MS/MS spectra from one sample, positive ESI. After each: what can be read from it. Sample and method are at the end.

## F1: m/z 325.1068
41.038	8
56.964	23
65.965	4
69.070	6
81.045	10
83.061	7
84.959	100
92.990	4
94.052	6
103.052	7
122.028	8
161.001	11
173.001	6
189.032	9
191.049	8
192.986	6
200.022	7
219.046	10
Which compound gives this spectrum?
Fragments with one fitting formula: 83.061 C4H7N2+, 81.045 C4H5N2+, 69.070 C5H9+, 41.038 C3H5+. It comes off at 351 s.

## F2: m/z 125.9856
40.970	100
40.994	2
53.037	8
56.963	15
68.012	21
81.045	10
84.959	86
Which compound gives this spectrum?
Reads as inorganic or metal-containing ion. (p = 0.80). It comes off at 333 s.

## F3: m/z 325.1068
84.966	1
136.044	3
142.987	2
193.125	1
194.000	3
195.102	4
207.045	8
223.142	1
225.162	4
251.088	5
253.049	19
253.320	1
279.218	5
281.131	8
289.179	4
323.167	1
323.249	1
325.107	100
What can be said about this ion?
Ion formula probably C19H17O5+. A better scan would help confirm this. It comes off at 373 s.

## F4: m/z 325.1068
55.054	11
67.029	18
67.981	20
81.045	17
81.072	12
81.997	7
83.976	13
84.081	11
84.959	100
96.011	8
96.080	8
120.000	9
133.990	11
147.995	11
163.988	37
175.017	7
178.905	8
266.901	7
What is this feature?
Fragments with one fitting formula: 96.080 C6H10N+, 84.081 C5H10N+, 81.045 C4H5N2+, 67.029 C3H3N2+, 55.054 C4H7+. It comes off at 346 s.

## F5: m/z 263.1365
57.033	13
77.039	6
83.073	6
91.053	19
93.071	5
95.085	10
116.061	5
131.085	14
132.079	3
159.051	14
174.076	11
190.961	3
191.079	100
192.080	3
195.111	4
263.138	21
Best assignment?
Ion formula probably C12H20N2NaO3+. (p = 0.59). It comes off at 357 s.
Peak formulas, by exact mass: 263.138 C12H20N2NaO3+ precursor; 191.079 C8H12N2NaO2+ loss of C4H8O; 174.076 C8H11N2NaO+•; 131.085 C10H11+; 95.085 C7H11+; 93.071 C7H9+; 77.039 C6H5+; 57.033 C3H5O+

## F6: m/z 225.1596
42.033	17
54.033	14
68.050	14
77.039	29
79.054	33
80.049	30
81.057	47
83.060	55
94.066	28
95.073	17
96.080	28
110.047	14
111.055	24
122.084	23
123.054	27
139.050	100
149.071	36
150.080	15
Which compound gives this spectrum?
Tentatively 6-(2-hydroxybutan-2-yl)-3-(2-methylpropyl)-1H-pyrazin-2-one, CCC(C)(O)c1cnc(CC(C)C)c(=O)[nH]1 or a related isomer (C12H20N2O2, [M+H]+). (p = 0.50). It comes off at 361 s.
Peak formulas, by exact mass: 139.050 C6H7N2O2+ loss of C6H14; 123.054 C6H7N2O+; 122.084 C7H10N2+•; 111.055 C5H7N2O+; 110.047 C5H6N2O+•; 96.080 C6H10N+; 94.066 C6H8N+; 83.060 C4H7N2+; 80.049 C5H6N+; 79.054 C6H7+; 77.039 C6H5+; 68.050 C4H6N+; 54.033 C3H4N+; 42.033 C2H4N+
Chance of each structure for C12H20N2O2 [M+H]+: 6-(2-hydroxybutan-2-yl)-3-(2-methylpropyl)-1H-pyrazin-2-one, CCC(C)(O)c1cnc(CC(C)C)c(=O)[nH]1 0.39; Aspergillic acid, CCC(C)c1cnc(CC(C)C)c(=O)n1O 0.10; Ochramide A, CC(C)Cc1cnc(C(O)C(C)C)c(=O)[nH]1 0.03; not listed 0.48

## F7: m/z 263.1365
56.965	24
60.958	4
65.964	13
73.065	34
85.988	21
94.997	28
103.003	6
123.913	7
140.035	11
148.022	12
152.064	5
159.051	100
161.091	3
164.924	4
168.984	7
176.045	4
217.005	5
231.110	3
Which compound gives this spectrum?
Ion formula probably C12H20N2NaO3+. A better scan would help confirm this. Much of the strong signal is not assigned to this ion. It comes off at 342 s.

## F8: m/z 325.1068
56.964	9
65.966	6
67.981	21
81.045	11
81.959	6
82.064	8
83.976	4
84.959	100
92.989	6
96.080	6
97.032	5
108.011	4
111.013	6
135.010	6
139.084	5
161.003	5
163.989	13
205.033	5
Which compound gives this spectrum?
Fragments with one fitting formula: 96.080 C6H10N+, 81.045 C4H5N2+. It comes off at 334 s.

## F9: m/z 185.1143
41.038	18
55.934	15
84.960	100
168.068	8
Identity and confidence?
Reads as inorganic or metal-containing ion. A better scan would help confirm this. (p = 0.78). It comes off at 332 s.

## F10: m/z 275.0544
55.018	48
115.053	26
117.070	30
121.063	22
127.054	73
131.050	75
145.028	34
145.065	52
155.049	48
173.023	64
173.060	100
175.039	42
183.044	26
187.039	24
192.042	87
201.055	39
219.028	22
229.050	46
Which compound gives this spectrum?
[M+H]+ of C14H10O6; best candidate, uncertain: Parasperone A, O=c1cc(CO)oc2cc3cc(O)cc(O)c3c(O)c12. (p = 0.54). It comes off at 372 s.
Peak formulas, by exact mass: 219.028 C11H7O5+ loss of C3H4O; 201.055 C12H9O3+ loss of C2H2O3; 187.039 C11H7O3+ loss of C3H4O3; 183.044 C12H7O2+ loss of C2H4O4; 175.039 C10H7O3+; 173.060 C11H9O2+; 155.049 C11H7O+; 145.065 C10H9O+; 145.028 C9H5O2+; 131.050 C9H7O+; 127.054 C10H7+; 115.053 C9H7+; 55.018 C3H3O+
Chance of each structure for C14H10O6 [M+H]+: Parasperone A, O=c1cc(CO)oc2cc3cc(O)cc(O)c3c(O)c12 0.54; not listed 0.46

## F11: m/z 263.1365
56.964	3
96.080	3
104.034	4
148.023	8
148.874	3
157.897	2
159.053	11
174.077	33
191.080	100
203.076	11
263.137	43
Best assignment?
Ion formula probably C12H20N2NaO3+. (p = 0.59). It comes off at 350 s.
Peak formulas, by exact mass: 263.137 C12H20N2NaO3+ precursor; 191.080 C8H12N2NaO2+ loss of C4H8O; 174.077 C8H11N2NaO+•; 159.053 C7H8N2NaO+
Chance of each structure for C12H20N2O3 [M+Na]+: CCC(C)(O)c1cnc(CC(C)C)c(=O)n1O 0.10; not listed 0.90

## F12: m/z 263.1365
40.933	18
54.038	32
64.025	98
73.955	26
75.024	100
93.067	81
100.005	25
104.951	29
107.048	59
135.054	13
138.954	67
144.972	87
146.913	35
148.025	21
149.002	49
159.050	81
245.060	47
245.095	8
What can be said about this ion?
Ion formula probably C12H20N2NaO3+. A better scan would help confirm this. Much of the strong signal is not assigned to this ion. It comes off at 354 s.

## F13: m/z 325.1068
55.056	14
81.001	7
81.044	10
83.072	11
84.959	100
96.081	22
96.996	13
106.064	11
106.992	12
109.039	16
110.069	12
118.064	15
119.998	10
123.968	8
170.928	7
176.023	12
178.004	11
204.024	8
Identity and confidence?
Ion formula probably C19H17O5+. A better scan would help confirm this. Much of the strong signal is not assigned to this ion. It comes off at 369 s.

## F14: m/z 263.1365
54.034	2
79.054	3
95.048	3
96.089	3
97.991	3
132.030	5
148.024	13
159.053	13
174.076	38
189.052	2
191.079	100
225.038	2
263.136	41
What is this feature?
Ion formula probably C12H20N2NaO3+. (p = 0.59). It comes off at 342 s.
Peak formulas, by exact mass: 263.136 C12H20N2NaO3+ precursor; 191.079 C8H12N2NaO2+ loss of C4H8O; 174.076 C8H11N2NaO+•; 159.053 C7H8N2NaO+; 148.024 C5H5N2NaO2+•
Chance of each structure for C12H20N2O3 [M+Na]+: CCC(C)(O)c1cnc(CC(C)C)c(=O)n1O 0.10; not listed 0.90

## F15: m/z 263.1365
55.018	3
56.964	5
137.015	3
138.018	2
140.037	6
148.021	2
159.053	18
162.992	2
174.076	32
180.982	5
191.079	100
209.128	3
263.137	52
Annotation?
Ion formula probably C12H20N2NaO3+. (p = 0.59). It comes off at 354 s.
Peak formulas, by exact mass: 263.137 C12H20N2NaO3+ precursor; 191.079 C8H12N2NaO2+ loss of C4H8O; 174.076 C8H11N2NaO+•; 159.053 C7H8N2NaO+
Chance of each structure for C12H20N2O3 [M+Na]+: CCC(C)(O)c1cnc(CC(C)C)c(=O)n1O 0.10; not listed 0.90

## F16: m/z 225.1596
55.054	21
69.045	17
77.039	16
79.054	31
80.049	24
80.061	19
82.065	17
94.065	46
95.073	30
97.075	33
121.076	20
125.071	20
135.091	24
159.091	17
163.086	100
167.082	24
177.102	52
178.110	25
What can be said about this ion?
Ion C12H21N2O2+, likely [M+H]+ of C12H20N2O2; structure open. A better scan would help confirm this. (p = 0.82). It comes off at 368 s.
Peak formulas, by exact mass: 178.110 C10H14N2O+•; 177.102 C10H13N2O+ loss of C2H8O; 167.082 C8H11N2O2+ loss of C4H10; 163.086 C9H11N2O+ loss of C3H10O; 159.091 C10H11N2+ loss of C2H10O2; 135.091 C8H11N2+ loss of C4H10O2; 125.071 C6H9N2O+; 121.076 C7H9N2+; 97.075 C5H9N2+; 94.065 C6H8N+; 82.065 C5H8N+; 80.049 C5H6N+; 79.054 C6H7+; 77.039 C6H5+; 69.045 C3H5N2+; 55.054 C4H7+
Chance of each structure for C12H20N2O2 [M+H]+: 6-(2-hydroxybutan-2-yl)-3-(2-methylpropyl)-1H-pyrazin-2-one, CCC(C)(O)c1cnc(CC(C)C)c(=O)[nH]1 0.31; Aspergillic acid, CCC(C)c1cnc(CC(C)C)c(=O)n1O 0.08; Ochramide A, CC(C)Cc1cnc(C(O)C(C)C)c(=O)[nH]1 0.03; not listed 0.58

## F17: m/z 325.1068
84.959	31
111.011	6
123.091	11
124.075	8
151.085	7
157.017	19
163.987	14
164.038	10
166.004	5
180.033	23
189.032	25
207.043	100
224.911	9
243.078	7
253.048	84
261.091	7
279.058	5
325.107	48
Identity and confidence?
Fragments with one fitting formula: 124.075 C7H10NO+, 123.091 C7H11N2+. It comes off at 334 s.

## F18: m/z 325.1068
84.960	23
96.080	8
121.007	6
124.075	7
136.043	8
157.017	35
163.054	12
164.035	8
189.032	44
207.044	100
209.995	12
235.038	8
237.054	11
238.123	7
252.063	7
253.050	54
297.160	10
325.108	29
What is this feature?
Losses from the precursor: C6H10O5 to 163.054. Fragments with one fitting formula: 163.054 C13H7+, 124.075 C7H10NO+, 96.080 C6H10N+. It comes off at 346 s.

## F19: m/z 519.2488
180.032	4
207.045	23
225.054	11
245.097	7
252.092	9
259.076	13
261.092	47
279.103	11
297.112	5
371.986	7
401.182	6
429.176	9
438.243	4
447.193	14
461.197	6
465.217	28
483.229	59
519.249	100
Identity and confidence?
Losses from the precursor: 2 H2O to 483.229, 3 H2O to 465.217. It comes off at 342 s.

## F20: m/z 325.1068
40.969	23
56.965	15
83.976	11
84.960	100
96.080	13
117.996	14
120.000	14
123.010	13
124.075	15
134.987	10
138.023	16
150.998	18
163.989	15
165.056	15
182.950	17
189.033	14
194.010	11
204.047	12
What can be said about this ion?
Fragments with one fitting formula: 96.080 C6H10N+. It comes off at 357 s.

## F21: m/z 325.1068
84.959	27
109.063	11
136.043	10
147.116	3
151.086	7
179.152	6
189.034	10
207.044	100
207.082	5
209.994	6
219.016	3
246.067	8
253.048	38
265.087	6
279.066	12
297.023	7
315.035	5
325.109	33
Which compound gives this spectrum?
Ion formula probably C19H17O5+. A better scan would help confirm this. (p = 0.73). It comes off at 373 s.

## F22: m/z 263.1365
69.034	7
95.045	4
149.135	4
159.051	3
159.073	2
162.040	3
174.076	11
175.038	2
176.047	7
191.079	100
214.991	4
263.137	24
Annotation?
Ion formula probably C12H20N2NaO3+. (p = 0.59). It comes off at 369 s.
Peak formulas, by exact mass: 263.137 C12H20N2NaO3+ precursor; 191.079 C8H12N2NaO2+ loss of C4H8O; 174.076 C8H11N2NaO+•; 69.034 C4H5O+
Chance of each structure for C12H20N2O3 [M+Na]+: CCC(C)(O)c1cnc(CC(C)C)c(=O)n1O 0.10; not listed 0.90

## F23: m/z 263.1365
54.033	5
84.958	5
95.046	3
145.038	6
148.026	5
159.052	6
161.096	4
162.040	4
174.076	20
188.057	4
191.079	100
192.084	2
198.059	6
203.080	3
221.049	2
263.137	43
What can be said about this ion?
Ion formula probably C12H20N2NaO3+. (p = 0.59). It comes off at 365 s.
Peak formulas, by exact mass: 263.137 C12H20N2NaO3+ precursor; 191.079 C8H12N2NaO2+ loss of C4H8O; 174.076 C8H11N2NaO+•; 159.052 C7H8N2NaO+; 145.038 C6H6N2NaO+; 54.033 C3H4N+
Chance of each structure for C12H20N2O3 [M+Na]+: CCC(C)(O)c1cnc(CC(C)C)c(=O)n1O 0.10; not listed 0.90

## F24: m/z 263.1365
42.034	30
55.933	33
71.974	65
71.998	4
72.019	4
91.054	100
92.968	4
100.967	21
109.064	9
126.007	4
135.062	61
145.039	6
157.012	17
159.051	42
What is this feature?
Ion formula probably C12H20N2NaO3+. A better scan would help confirm this. Much of the strong signal is not assigned to this ion. It comes off at 362 s.

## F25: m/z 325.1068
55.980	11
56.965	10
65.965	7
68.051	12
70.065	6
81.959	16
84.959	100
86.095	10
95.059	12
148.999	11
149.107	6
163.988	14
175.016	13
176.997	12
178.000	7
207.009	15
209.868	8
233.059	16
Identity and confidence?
Fragments with one fitting formula: 149.107 C9H13N2+, 70.065 C4H8N+. It comes off at 365 s.

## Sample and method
Organism: Aspergillus section Flavi
MS platform: Agilent Quadrupole Time-of-Flight LC/MS
Study design: Twenty-eight Aspergillus section Flavi species, one representative strain each, were grown on CYA agar and extracted to compare their secondary metabolite profiles. LC-MS/MS with molecular networking and in-house dereplication was used to map chemodiversity against taxonomy.
Time: 7 days
Material: agar culture plugs
Extract: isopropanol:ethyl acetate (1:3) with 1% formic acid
Medium: Czapek yeast agar (CYA)
Dataset: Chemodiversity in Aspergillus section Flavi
